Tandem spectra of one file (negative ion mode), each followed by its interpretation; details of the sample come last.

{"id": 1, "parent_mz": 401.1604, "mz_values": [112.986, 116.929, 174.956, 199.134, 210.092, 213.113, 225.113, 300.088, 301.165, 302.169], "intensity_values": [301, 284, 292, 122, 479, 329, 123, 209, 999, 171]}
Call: Ion formula C22H25O7-; adduct and structure open. May be an in-source fragment. Some main peaks are unassigned, so the spectrum may be mixed.

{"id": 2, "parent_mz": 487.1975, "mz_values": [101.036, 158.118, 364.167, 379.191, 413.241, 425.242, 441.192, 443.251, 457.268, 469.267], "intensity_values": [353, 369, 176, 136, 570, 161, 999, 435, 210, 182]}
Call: Ion formula C26H31O9-; adduct and structure open. This scan alone may not settle the call.

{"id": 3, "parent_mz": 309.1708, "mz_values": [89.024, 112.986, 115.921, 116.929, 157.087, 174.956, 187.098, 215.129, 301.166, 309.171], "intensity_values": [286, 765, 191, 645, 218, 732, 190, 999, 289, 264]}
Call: Low-mass fragments fit 157.087 C8H13O3-, 89.024 C3H5O3-. Possible markers: 89.024 (lactate).
